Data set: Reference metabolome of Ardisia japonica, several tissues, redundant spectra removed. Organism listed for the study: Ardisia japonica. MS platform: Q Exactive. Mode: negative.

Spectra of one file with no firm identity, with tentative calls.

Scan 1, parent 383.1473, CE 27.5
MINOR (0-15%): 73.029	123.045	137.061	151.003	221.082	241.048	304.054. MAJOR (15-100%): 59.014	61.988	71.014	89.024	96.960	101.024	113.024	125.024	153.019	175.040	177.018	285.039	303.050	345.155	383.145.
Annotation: Fragments with one fitting formula: 125.024 C6H5O3-, 123.045 C7H7O2-, 113.024 C5H5O3-, 101.024 C4H5O3-, 89.024 C3H5O3-, 73.029 C3H5O2-, 71.014 C3H3O2-, 59.014 C2H3O2-. Commonly read as 113.024 (hexuronic acid or hexose fragment), 89.024 (lactate), though other structures fit.

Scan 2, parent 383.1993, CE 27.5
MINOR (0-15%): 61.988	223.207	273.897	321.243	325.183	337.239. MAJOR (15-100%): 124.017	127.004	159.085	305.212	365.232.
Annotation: Fragments with one fitting formula: 127.004 C5H3O4-. Formula candidates: C20H32O5P-, score 0.21.

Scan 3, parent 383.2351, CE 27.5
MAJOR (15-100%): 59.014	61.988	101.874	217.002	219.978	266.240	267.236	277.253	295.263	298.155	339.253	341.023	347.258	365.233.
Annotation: Mass differences fit HCl to 347.258. Fragments with one fitting formula: 59.014 C2H3O2-.

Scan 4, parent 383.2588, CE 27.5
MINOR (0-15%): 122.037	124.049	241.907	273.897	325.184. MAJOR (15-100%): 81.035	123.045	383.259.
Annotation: Best ion formula, uncertain: C25H35O3-.
Assigned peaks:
  m/z 383.259 C25H35O3- (precursor)
  m/z 123.045 C7H7O2-
  m/z 81.035 C5H5O-

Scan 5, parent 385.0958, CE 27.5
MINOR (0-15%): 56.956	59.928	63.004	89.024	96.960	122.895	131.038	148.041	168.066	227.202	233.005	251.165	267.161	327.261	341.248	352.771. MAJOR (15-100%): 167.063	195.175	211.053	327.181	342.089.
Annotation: Mass differences fit HNCO to 342.089. Fragments with one fitting formula: 89.024 C3H5O3-.

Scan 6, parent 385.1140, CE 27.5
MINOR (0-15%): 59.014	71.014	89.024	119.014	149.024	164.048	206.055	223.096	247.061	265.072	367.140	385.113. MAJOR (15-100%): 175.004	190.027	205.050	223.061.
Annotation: Likely formula C17H22O10 ([M-H]-, ion C17H21O10-). Likely class: Cinnamic acids and derivatives.
Ranked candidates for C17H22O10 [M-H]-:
  Sinapoylhexoside, COc1cc(C=CC(=O)OC2OC(CO)C(O)C(O)C2O)cc(OC)c1O (0.08)
  COc1cc(C=CC(=O)OC2C(CO)OC(O)C(O)C2O)cc(OC)c1O (0.03)
  COc1cc(C=CC(=O)OC2C(O)OC(CO)C(O)C2O)cc(OC)c1O (in silico) (0.03)
  something else (0.86)
Assigned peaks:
  m/z 385.113 C17H21O10- (precursor)
  m/z 247.061 C13H11O5-
  m/z 223.061 C11H11O5-
  m/z 205.050 C11H9O4-
  m/z 190.027 C10H6O4-•
  m/z 149.024 C8H5O3-
  m/z 89.024 C3H5O3-
  m/z 71.014 C3H3O2-
  m/z 59.014 C2H3O2-

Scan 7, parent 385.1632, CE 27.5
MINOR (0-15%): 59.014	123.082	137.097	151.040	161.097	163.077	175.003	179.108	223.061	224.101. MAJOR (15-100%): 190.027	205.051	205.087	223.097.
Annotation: Fragments with one fitting formula: 123.082 C8H11O-.

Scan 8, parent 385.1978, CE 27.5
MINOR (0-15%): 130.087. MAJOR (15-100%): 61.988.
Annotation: Best ion formula, uncertain: C18H29N2O7-.
